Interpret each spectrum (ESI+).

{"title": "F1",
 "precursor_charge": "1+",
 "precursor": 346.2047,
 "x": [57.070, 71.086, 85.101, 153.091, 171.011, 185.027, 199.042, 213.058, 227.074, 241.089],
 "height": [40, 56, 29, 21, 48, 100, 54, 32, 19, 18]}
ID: Ion formula probably C17H32NO4S+. Estimated probability 0.75. Eluted at 4.3 min.
Fragment ions: 57.070 C4H9+; 71.086 C5H11+; 85.101 C6H13+; 153.091 C9H13O2+; 171.011 C7H7O3S+; 185.027 C8H9O3S+

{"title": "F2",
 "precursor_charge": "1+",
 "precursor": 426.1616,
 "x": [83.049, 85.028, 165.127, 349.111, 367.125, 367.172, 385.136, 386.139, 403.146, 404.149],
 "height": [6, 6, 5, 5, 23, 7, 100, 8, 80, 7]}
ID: Small ions: 85.028 C4H5O2+, 83.049 C5H7O+. Formula: undetermined. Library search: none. Eluted at 4.3 min.

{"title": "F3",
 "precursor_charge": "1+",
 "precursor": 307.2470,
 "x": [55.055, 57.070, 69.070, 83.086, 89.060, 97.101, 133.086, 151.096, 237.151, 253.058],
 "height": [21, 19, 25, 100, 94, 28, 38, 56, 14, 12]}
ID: C16H35O5+; most likely C16H34O5 as [M+H]+. No structure assigned. Estimated probability 0.90. Eluted at 4.3 min.
Fragment ions: 55.055 C4H7+; 57.070 C4H9+; 69.070 C5H9+; 83.086 C6H11+; 89.060 C4H9O2+; 97.101 C7H13+; 151.096 C6H15O4+
Possible structures for C16H34O5 [M+H]+ (probability): 10-[2-[2-(2-hydroxyethoxy)ethoxy]ethoxy]decan-1-ol, OCCCCCCCCCCOCCOCCOCCO (in silico): 0.13; not listed: 0.87

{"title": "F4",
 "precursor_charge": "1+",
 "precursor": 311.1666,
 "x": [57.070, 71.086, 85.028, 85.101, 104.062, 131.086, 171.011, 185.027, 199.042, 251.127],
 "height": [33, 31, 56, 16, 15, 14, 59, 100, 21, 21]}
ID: Tentative formulas, best first: C17H27O3S+ 0.68. If C17H27O3S+: main product ions: 199.042 C9H11O3S+, 185.027 C8H9O3S+, 171.011 C7H7O3S+, 131.086 C10H11+, 85.101 C6H13+, 85.028 C4H5O2+, 71.086 C5H11+, 57.070 C4H9+. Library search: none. Eluted at 4.3 min.

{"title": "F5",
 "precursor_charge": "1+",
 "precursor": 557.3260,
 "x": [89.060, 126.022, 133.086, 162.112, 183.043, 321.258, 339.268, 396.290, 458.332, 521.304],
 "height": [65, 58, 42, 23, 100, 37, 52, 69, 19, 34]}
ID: C28H49N2O7S+; most likely C28H48N2O7S as [M+H]+. No structure assigned. Likely class: Steroids and steroid derivatives. Estimated probability 0.70. Eluted at 4.3 min.
Fragment ions: 126.022 C2H8NO3S+; 162.112 C7H16NO3+; 321.258 C16H37N2O2S+; 339.268 C24H35O+; 396.290 C26H38NO2+; 521.304 C28H45N2O5S+ loss of 2 H2O

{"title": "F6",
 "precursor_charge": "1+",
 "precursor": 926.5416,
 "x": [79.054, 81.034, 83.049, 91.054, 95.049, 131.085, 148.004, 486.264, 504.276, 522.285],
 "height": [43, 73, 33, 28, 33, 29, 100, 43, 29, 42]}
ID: Small ions: 131.085 C10H11+, 95.049 C6H7O+, 91.054 C7H7+, 83.049 C5H7O+, 81.034 C5H5O+, 79.054 C6H7+. Formula: undetermined. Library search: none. Eluted at 4.4 min.

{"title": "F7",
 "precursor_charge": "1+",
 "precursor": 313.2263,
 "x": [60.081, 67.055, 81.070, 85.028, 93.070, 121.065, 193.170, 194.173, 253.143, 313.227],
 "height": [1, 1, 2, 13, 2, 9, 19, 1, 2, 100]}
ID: Small ions: 121.065 C8H9O+, 93.070 C7H9+, 85.028 C4H5O2+, 81.070 C6H9+, 67.055 C5H7+, 60.081 C3H10N+. Formula: undetermined. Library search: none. Eluted at 4.4 min.

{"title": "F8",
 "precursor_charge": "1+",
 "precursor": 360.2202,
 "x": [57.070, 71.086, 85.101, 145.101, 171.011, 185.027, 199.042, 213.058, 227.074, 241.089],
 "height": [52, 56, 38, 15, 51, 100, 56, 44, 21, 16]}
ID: C18H34NO4S+; most likely C18H30O4S as [M+NH4]+. No structure assigned. Estimated probability 0.77. Eluted at 4.5 min.
Fragment ions: 57.070 C4H9+; 71.086 C5H11+; 85.101 C6H13+; 145.101 C11H13+; 171.011 C7H7O3S+; 185.027 C8H9O3S+

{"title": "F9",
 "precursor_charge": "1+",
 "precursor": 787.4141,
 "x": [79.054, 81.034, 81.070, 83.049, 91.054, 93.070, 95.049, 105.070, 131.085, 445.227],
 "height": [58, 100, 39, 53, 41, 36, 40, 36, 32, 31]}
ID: Small ions: 131.085 C10H11+, 105.070 C8H9+, 95.049 C6H7O+, 93.070 C7H9+, 91.054 C7H7+, 83.049 C5H7O+, 81.070 C6H9+, 81.034 C5H5O+, 79.054 C6H7+. Formula: undetermined. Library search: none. Eluted at 4.6 min.

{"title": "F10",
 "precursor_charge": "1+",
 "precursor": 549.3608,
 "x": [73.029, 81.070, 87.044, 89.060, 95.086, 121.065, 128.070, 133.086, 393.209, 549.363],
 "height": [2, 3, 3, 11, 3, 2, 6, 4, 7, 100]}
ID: Small ions: 128.070 C6H10NO2+, 121.065 C8H9O+, 95.086 C7H11+, 89.060 C4H9O2+, 87.044 C4H7O2+, 81.070 C6H9+, 73.029 C3H5O2+. Formula: undetermined. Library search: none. Eluted at 4.6 min.

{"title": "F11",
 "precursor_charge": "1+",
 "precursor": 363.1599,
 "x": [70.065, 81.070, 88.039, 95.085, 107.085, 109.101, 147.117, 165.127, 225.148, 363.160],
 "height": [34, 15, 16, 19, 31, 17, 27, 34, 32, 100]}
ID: Small ions: 165.127 C11H17O+, 147.117 C11H15+, 109.101 C8H13+, 107.085 C8H11+, 95.085 C7H11+, 88.039 C3H6NO2+, 81.070 C6H9+, 70.065 C4H8N+. Formula: undetermined. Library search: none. Eluted at 4.6 min.

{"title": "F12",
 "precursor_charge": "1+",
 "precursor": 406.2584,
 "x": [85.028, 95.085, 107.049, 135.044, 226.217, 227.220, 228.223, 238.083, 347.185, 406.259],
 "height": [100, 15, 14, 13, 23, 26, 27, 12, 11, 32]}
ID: C23H36NO5+; most likely C23H35NO5 as [M+H]+. No structure assigned. Likely class: Fatty Acyls. Estimated probability 0.76. Eluted at 4.7 min.
Fragment ions: 85.028 C4H5O2+; 95.085 C7H11+; 107.049 C7H7O+; 135.044 C8H7O2+; 226.217 C14H28NO+; 238.083 C12H14O5+•; 347.185 C20H27O5+ loss of C3H9N; 406.259 C23H36NO5+ (precursor)

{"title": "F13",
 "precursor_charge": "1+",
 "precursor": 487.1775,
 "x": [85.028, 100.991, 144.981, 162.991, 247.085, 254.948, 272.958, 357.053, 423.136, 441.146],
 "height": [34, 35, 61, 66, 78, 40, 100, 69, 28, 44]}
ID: Small ions: 85.028 C4H5O2+. Formula: undetermined. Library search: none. Eluted at 4.7 min.

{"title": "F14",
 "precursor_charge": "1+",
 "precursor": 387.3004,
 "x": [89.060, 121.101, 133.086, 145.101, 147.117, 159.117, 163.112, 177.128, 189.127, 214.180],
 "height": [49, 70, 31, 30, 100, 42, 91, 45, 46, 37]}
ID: Small ions: 163.112 C11H15O+, 159.117 C12H15+, 147.117 C11H15+, 145.101 C11H13+, 121.101 C9H13+, 89.060 C4H9O2+. Formula: undetermined. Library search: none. Eluted at 4.7 min.

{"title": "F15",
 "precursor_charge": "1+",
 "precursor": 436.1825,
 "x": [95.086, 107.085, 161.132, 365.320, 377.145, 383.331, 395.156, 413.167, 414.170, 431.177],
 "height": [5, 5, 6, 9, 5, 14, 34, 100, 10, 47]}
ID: Small ions: 161.132 C12H17+, 107.085 C8H11+, 95.086 C7H11+. Formula: undetermined. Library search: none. Eluted at 4.8 min.

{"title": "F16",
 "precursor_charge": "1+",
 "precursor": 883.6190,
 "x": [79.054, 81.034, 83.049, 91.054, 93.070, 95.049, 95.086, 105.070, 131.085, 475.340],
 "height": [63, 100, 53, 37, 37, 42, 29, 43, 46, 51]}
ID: Small ions: 131.085 C10H11+, 105.070 C8H9+, 95.086 C7H11+, 95.049 C6H7O+, 93.070 C7H9+, 91.054 C7H7+, 83.049 C5H7O+, 81.034 C5H5O+, 79.054 C6H7+. Formula: undetermined. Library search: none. Eluted at 4.9 min.

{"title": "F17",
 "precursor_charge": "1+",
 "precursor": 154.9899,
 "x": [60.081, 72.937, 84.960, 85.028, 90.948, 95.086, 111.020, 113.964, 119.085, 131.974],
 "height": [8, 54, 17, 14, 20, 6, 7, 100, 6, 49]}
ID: Reads as inorganic or metal-containing ion. Estimated probability 0.80. Eluted at 5.0 min.

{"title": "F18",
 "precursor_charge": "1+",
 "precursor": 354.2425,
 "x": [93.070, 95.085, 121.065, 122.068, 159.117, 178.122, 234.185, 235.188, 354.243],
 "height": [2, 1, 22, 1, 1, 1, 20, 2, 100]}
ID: C23H32NO2+; most likely C23H31NO2 as [M+H]+. No structure assigned. Estimated probability 0.77. Eluted at 5.1 min.
Fragment ions: 93.070 C7H9+; 95.085 C7H11+; 121.065 C8H9O+; 159.117 C12H15+; 178.122 C11H16NO+; 234.185 C15H24NO+; 354.243 C23H32NO2+ (precursor)

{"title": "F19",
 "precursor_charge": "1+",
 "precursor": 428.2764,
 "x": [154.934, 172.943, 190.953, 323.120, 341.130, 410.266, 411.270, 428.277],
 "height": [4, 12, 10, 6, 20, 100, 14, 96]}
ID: Ion formula probably C24H39NNaO4+. Another ion of the same compound would help confirm this. Estimated probability 0.88. Eluted at 5.2 min.
Fragment ions: 410.266 C24H37NNaO3+ loss of H2O; 428.277 C24H39NNaO4+ (precursor)

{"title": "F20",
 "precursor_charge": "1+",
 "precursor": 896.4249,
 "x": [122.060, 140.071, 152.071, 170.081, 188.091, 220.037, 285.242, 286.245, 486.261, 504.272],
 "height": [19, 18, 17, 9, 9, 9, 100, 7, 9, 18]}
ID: Small ions: 170.081 C8H12NO3+, 152.071 C8H10NO2+, 140.071 C7H10NO2+, 122.060 C7H8NO+. Formula: undetermined. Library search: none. Eluted at 5.2 min.

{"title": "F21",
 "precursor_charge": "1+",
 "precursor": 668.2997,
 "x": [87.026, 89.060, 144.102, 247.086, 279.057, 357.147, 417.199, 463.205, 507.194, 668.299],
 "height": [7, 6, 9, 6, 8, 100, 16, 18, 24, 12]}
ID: Small ions: 144.102 C7H14NO2+, 89.060 C4H9O2+. Tentative formulas, best first: C35H46N3O8S+ 0.10. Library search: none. Eluted at 5.5 min.

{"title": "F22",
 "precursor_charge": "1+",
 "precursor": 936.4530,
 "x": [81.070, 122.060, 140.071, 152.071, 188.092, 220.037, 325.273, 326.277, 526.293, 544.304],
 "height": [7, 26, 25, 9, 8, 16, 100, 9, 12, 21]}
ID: Small ions: 152.071 C8H10NO2+, 140.071 C7H10NO2+, 122.060 C7H8NO+, 81.070 C6H9+. Formula: undetermined. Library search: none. Eluted at 5.7 min.

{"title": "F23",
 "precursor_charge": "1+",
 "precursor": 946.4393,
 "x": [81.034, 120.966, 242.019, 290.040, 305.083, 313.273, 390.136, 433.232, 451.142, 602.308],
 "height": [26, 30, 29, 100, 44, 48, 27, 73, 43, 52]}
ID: Small ions: 81.034 C5H5O+. Formula: undetermined. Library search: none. Eluted at 5.7 min.

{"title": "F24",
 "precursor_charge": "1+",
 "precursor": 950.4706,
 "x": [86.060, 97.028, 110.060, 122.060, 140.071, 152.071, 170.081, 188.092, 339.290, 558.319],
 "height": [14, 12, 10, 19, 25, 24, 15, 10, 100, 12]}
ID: Small ions: 170.081 C8H12NO3+, 152.071 C8H10NO2+, 140.071 C7H10NO2+, 122.060 C7H8NO+, 110.060 C6H8NO+, 97.028 C5H5O2+, 86.060 C4H8NO+. Formula: undetermined. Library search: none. Eluted at 5.8 min.

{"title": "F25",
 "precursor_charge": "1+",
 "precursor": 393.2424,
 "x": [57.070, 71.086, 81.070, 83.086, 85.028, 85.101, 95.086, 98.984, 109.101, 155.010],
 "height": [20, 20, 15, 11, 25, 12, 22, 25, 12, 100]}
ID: Small ions: 109.101 C8H13+, 95.086 C7H11+, 85.101 C6H13+, 85.028 C4H5O2+, 83.086 C6H11+, 81.070 C6H9+, 71.086 C5H11+, 57.070 C4H9+. Formula: undetermined. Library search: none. Eluted at 6.4 min.

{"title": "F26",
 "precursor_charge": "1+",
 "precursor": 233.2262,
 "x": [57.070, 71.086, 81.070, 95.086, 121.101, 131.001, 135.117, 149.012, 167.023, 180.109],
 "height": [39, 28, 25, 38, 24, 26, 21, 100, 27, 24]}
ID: Ion formula probably C17H29+. Estimated probability 0.76. Eluted at 6.8 min.
Fragment ions: 57.070 C4H9+; 71.086 C5H11+; 81.070 C6H9+; 95.086 C7H11+; 121.101 C9H13+; 135.117 C10H15+ loss of C7H14

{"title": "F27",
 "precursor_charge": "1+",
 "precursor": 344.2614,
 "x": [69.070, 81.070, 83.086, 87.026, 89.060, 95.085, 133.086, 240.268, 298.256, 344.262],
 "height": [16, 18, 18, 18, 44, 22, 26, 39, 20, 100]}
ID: Losses from the precursor: CH2O2 to 298.256. Small ions: 95.085 C7H11+, 89.060 C4H9O2+, 83.086 C6H11+, 81.070 C6H9+, 69.070 C5H9+. Formula: undetermined. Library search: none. Eluted at 7.2 min.

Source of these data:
Species: Homo sapiens
Instrument: Q Exactive
Study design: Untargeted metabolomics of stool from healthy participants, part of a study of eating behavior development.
Sample metadata: method: C18 RP-UHPLC, Q Exactive, positive mode; extract: ethanol-water (9:1); clinical group: healthy; material: stool
Dataset: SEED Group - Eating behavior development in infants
